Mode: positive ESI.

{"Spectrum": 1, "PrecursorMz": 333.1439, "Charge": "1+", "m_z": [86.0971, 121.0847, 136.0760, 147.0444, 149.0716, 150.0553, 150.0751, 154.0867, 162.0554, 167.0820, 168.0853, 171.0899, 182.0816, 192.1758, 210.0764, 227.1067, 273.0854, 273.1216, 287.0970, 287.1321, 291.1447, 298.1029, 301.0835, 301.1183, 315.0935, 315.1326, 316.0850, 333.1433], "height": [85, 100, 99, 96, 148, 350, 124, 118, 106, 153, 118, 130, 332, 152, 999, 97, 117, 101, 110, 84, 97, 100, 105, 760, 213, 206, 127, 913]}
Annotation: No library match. Formula: undetermined. Losses from the precursor: CH4O to 301.1183. Small ions: 86.0971 C5H12N+. tR 3.1 min.

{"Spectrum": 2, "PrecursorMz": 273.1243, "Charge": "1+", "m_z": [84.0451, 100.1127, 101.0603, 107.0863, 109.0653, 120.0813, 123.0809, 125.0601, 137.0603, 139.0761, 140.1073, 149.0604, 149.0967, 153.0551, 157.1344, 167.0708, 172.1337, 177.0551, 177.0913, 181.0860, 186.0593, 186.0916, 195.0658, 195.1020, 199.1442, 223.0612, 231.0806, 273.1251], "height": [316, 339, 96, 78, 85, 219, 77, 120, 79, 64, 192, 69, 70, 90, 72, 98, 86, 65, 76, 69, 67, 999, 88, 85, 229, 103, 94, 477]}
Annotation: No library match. Candidate ion formulas, none certain: C15H17N2O3+ (78% of fragment height). Small ions: 120.0813 C8H10N+, 109.0653 C7H9O+, 107.0863 C8H11+, 101.0603 C5H9O2+, 84.0451 C4H6NO+. tR 3.1 min.

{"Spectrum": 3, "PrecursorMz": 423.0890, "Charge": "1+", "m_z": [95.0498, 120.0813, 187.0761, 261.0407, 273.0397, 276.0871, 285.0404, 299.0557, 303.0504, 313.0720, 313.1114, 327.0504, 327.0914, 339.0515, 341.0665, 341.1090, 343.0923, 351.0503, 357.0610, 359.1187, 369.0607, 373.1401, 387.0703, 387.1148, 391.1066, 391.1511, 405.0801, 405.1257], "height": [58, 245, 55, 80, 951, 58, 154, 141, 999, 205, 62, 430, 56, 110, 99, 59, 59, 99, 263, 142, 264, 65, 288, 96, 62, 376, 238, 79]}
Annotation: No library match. Formula: undetermined. Losses from the precursor: H2O to 405.0801, 2 H2O to 387.0703. Small ions: 120.0813 C8H10N+, 95.0498 C6H7O+. tR 3.1 min.

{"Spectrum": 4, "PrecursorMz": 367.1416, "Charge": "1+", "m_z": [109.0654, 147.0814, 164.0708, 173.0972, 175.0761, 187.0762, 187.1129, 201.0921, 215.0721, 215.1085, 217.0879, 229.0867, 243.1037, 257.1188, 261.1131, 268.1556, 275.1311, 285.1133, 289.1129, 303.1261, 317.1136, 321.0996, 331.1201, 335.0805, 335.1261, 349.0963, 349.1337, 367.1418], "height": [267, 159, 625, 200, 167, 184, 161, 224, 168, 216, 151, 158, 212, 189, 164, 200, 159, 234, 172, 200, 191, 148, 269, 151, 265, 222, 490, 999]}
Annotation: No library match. Formula: undetermined. Losses from the precursor: H2O to 349.1337, C2H6O to 321.0996, CH2O2 + H2O to 303.1261. Small ions: 109.0654 C7H9O+. tR 3.1 min.

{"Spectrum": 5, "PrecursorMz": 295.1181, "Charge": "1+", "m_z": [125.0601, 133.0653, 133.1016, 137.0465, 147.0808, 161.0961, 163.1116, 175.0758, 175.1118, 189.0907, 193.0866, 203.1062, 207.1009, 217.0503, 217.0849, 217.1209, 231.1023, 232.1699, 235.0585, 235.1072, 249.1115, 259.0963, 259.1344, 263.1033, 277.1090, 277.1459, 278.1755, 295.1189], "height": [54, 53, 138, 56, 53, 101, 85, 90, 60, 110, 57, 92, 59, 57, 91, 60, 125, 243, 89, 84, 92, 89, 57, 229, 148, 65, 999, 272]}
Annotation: Tentative composition C15H19O6+. Much of the strong signal is not assigned to this ion. tR 3.1 min.

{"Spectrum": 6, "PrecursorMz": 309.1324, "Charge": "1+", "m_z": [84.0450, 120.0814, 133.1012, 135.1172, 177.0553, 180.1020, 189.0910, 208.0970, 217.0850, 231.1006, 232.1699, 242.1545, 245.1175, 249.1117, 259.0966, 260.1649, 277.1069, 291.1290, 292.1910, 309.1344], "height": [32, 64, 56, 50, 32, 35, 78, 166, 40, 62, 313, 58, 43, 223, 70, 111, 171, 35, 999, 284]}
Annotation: Ion formula C16H21O6+; adduct and structure open. This scan alone may not settle the call. Much of the strong signal is not assigned to this ion. tR 3.1 min.

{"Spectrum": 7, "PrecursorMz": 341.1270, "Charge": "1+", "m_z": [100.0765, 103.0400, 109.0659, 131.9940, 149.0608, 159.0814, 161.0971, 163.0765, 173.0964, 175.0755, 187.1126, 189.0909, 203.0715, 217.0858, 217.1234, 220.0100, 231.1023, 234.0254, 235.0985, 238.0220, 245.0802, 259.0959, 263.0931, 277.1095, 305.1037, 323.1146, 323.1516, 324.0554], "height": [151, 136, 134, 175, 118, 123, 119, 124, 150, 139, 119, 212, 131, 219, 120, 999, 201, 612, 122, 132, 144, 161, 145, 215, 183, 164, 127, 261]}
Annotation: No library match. Formula: undetermined. Small ions: 109.0659 C7H9O+, 103.0400 C4H7O3+, 100.0765 C5H10NO+. tR 3.1 min.

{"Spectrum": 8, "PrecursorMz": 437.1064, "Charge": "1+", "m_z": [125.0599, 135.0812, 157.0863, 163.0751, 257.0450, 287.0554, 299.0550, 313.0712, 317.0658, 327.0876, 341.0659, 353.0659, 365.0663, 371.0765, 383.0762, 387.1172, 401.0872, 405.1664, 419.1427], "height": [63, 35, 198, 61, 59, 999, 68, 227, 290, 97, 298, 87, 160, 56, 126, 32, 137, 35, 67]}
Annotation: Tentatively Homomangiferin, COc1cc2oc3cc(O)c(O)cc3c(=O)c2c(O)c1C1OC(CO)C(O)C(O)C1O or a related isomer (C20H20O11, [M+H]+). Likely class: Benzopyrans. Estimated probability 0.51. tR 3.1 min.
Candidates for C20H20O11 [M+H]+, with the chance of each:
  Irisxanthone, COc1c(O)ccc2c(=O)c3c(O)c(C4OC(CO)C(O)C(O)C4O)c(O)cc3oc12: 0.20
  7-O-Methylmangiferin, COc1cc2c(=O)c3c(O)c(C4OC(CO)C(O)C(O)C4O)c(O)cc3oc2cc1O: 0.09
  Homomangiferin, COc1cc2oc3cc(O)c(O)cc3c(=O)c2c(O)c1C1OC(CO)C(O)C(O)C1O: 0.04
  other: 0.67
Assigned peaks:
  401.0872 C20H17O9+ (2 H2O lost)
  383.0762 C20H15O8+ (3 H2O lost)
  371.0765 C19H15O8+ (CH6O3 lost)
  365.0663 C20H13O7+ (H8O4 lost)
  353.0659 C19H13O7+ (CH8O4 lost)
  341.0659 C18H13O7+ (C2H8O4 lost)
  327.0876 C18H15O6+ (C2H6O5 lost)
  317.0658 C16H13O7+ (C4H8O4 lost)
  313.0712 C17H13O6+ (C3H8O5 lost)
  299.0550 C16H11O6+ (C4H10O5 lost)
  287.0554 C15H11O6+ (C5H10O5 lost)
  257.0450 C14H9O5+ (C6H12O6 lost)
  163.0751 C10H11O2+
  157.0863 C8H13O3+
  125.0599 C7H9O2+

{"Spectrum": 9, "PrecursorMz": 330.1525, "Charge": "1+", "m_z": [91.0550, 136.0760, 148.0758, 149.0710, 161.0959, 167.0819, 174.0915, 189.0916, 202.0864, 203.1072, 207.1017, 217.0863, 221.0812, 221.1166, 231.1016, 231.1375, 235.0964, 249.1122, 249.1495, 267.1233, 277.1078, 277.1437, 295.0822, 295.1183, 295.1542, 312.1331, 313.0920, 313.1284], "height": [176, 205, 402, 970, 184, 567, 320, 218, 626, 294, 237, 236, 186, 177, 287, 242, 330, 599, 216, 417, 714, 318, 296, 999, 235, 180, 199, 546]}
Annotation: Tentative composition C13H25NNaO7+. Another ion of the same compound would help confirm this. tR 3.1 min.

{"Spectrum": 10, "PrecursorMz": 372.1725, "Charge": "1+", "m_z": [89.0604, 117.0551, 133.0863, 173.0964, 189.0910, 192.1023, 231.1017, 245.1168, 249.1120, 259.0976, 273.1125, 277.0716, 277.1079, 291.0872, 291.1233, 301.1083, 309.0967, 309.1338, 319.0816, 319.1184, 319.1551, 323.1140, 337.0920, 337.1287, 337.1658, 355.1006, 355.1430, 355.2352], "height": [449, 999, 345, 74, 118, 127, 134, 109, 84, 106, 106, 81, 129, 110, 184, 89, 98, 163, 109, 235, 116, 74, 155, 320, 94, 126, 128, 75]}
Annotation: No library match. Formula: undetermined. Small ions: 117.0551 C5H9O3+, 89.0604 C4H9O2+. tR 3.2 min.

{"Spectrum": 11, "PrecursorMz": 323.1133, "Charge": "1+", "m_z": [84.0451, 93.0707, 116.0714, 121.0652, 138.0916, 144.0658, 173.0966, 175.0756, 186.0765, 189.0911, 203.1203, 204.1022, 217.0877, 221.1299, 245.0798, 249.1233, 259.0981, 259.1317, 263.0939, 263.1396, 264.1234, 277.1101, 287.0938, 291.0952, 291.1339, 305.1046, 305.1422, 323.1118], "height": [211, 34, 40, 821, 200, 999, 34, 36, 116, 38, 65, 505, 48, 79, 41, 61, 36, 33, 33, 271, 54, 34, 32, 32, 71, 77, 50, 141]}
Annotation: Tentative composition C16H19O7+. This scan alone may not settle the call. Much of the strong signal is not assigned to this ion. tR 3.2 min.

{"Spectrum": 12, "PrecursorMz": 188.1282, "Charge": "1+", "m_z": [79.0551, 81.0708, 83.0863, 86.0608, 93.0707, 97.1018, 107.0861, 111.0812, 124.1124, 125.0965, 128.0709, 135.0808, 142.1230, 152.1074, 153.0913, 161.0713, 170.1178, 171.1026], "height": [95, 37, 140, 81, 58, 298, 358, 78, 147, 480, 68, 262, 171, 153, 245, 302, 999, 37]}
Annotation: [M+H]+ of C9H17NO3; best candidate, uncertain: 9-amino-9-oxononanoic acid, NC(=O)CCCCCCCC(=O)O. Likely class: Fatty Acyls. Estimated probability 0.52. tR 3.2 min.
Candidates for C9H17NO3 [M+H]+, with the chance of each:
  9-amino-9-oxononanoic acid, NC(=O)CCCCCCCC(=O)O: 0.52
  8-amino-7-oxononanoic acid, CC(N)C(=O)CCCCCC(=O)O: 0.07
  8-amino-2-methyl-8-oxooctanoic acid, CC(CCCCCC(N)=O)C(=O)O: 0.05
  other: 0.36
Assigned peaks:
  170.1178 C9H16NO2+ (H2O lost)
  153.0913 C9H13O2+ (H2O + NH3 lost)
  152.1074 C9H14NO+ (2 H2O lost)
  142.1230 C8H16NO+ (CH2O2 lost)
  135.0808 C9H11O+ (2 H2O + NH3 lost)
  128.0709 C6H10NO2+ (C3H8O lost)
  125.0965 C8H13O+ (CH5NO2 lost)
  124.1124 C8H14N+ (CH2O2 + H2O lost)
  111.0812 C7H11O+ (C2H7NO2 lost)
  107.0861 C8H11+ (CH7NO3 lost)
  97.1018 C7H13+ (C2H5NO3 lost)
  93.0707 C7H9+ (C2H9NO3 lost)
  86.0608 C4H8NO+ (C5H10O2 lost)
  83.0863 C6H11+ (C3H7NO3 lost)
  79.0551 C6H7+ (C3H11NO3 lost)

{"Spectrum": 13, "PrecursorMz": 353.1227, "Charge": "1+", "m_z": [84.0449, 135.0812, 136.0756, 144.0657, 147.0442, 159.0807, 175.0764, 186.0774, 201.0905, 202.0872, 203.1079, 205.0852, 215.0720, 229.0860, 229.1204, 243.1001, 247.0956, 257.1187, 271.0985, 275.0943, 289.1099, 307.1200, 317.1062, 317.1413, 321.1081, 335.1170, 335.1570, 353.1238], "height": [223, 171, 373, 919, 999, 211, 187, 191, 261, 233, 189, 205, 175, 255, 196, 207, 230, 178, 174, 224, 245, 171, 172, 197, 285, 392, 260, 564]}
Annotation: Tentative composition C17H21O8+. This scan alone may not settle the call. tR 3.2 min.

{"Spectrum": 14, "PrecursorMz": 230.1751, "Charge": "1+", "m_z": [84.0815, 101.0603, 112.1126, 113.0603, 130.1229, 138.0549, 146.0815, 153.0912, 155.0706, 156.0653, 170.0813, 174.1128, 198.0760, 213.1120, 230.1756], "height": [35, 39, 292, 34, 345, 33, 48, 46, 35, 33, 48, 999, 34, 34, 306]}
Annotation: Likely Icaridin, CCC(C)OC(=O)N1CCCCC1CCO (C12H23NO3, [M+H]+). Likely class: Piperidines. Estimated probability 0.79. tR 3.2 min.
Candidates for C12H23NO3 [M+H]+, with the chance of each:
  Icaridin, CCC(C)OC(=O)N1CCCCC1CCO: 0.79
  other: 0.21
Assigned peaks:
  230.1756 C12H24NO3+ (precursor)
  174.1128 C8H16NO3+ (C4H8 lost)
  153.0912 C9H13O2+ (C3H11NO lost)
  146.0815 C6H12NO3+ (C6H12 lost)
  130.1229 C7H16NO+ (C5H8O2 lost)
  112.1126 C7H14N+ (C5H10O3 lost)

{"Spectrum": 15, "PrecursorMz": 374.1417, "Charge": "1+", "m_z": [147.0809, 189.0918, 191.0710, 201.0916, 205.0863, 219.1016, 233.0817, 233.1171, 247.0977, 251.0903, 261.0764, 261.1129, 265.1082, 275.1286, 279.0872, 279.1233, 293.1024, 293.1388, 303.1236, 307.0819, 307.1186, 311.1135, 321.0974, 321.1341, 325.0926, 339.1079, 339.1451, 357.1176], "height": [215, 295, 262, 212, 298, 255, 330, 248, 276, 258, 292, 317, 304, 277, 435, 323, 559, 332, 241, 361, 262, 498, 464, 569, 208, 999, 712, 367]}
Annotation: Tentative composition C14H25NNaO9+. Another ion of the same compound would help confirm this. Estimated probability 0.86. tR 3.2 min.
Assigned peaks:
  357.1176 C14H22NaO9+ (NH3 lost)
  279.0872 C14H15O6+ (H10NNaO3 lost)
  251.0903 C11H16NaO5+ (C3H9NO4 lost)
  233.1171 C12H18NaO3+ (C2H7NO6 lost)
  233.0817 C13H13O4+ (CH12NNaO5 lost)
  219.1016 C13H15O3+ (CH10NNaO6 lost)
  205.0863 C12H13O3+ (C2H12NNaO6 lost)
  201.0916 C13H13O2+ (CH12NNaO7 lost)
  191.0710 C11H11O3+ (C3H14NNaO6 lost)
  189.0918 C12H13O2+ (C2H12NNaO7 lost)
  147.0809 C10H11O+

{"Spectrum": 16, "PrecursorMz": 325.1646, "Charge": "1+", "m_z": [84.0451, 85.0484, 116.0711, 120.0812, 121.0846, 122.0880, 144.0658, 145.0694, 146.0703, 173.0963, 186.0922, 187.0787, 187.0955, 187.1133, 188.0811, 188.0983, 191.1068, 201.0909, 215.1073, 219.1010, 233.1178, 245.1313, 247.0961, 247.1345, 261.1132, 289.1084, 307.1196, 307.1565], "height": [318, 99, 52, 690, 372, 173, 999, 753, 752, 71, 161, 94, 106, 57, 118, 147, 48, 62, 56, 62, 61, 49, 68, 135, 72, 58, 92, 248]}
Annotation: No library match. Formula: undetermined. Small ions: 144.0658 C6H10NO3+, 120.0812 C8H10N+, 116.0711 C5H10NO2+, 84.0451 C4H6NO+. tR 3.2 min.

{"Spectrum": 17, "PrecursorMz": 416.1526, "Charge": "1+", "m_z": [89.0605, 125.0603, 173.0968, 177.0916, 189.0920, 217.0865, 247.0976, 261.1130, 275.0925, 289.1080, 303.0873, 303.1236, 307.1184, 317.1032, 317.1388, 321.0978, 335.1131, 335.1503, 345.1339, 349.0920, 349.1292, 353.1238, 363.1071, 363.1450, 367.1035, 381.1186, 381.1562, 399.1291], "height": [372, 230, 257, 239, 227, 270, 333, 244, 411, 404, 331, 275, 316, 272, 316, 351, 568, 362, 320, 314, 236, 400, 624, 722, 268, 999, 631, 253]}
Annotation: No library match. Formula: undetermined. Losses from the precursor: NH3 to 399.1291. Small ions: 89.0605 C4H9O2+. tR 3.3 min.

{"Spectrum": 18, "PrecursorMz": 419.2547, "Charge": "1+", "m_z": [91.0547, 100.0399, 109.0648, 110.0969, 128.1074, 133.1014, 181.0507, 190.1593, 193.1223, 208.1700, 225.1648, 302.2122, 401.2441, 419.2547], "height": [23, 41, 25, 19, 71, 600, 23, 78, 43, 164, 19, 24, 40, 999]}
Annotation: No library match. Candidate ion formulas, none certain: C23H35N2O5+ (97% of fragment height). Top candidate: [M+H]+ of C23H34N2O5. If C23H35N2O5+: fragments: 401.2441 C23H33N2O4+, 208.1700 C13H22NO+, 193.1223 C12H17O2+, 190.1593 C13H20N+, 133.1014 C10H13+, 128.1074 C7H14NO+, 109.0648 C7H9O+, 100.0399 C4H6NO2+. tR 3.3 min.

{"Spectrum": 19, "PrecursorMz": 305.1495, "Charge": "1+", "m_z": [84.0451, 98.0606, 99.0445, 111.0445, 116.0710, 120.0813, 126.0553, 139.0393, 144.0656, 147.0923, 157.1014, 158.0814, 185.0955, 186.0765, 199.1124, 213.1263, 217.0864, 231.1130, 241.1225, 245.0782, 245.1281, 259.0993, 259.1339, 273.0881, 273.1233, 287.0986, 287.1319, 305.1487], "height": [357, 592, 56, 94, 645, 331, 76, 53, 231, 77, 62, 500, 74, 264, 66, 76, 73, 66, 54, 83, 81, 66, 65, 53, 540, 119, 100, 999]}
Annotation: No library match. Candidate ion formulas, none certain: C16H21N2O4+ (79% of fragment height). Top candidate: [M+H]+ of C16H20N2O4. If C16H21N2O4+: fragments: 273.1233 C15H17N2O3+, 231.1130 C13H15N2O2+, 217.0864 C13H13O3+, 199.1124 C14H15O+, 186.0765 C8H12NO4+, 158.0814 C7H12NO3+, 157.1014 C12H13+, 147.0923 C9H11N2+, 144.0656 C6H10NO3+, 139.0393 C7H7O3+, 126.0553 C6H8NO2+, 120.0813 C8H10N+, 116.0710 C5H10NO2+, 111.0445 C6H7O2+, 99.0445 C5H7O2+, 98.0606 C5H8NO+, 84.0451 C4H6NO+. Losses from the precursor: CH4O to 273.1233, C2H4O2 to 245.1281. tR 3.3 min.

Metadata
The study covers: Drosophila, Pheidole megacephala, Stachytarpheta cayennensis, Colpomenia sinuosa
Instrument: Q Exactive
Run details: method: C18 reverse phase, positive mode, Q Exactive; latitude and longitude as deposited: 21.63 N, 158.05 W; extract: methanol (100%); material: seawater dissolved organic matter
Data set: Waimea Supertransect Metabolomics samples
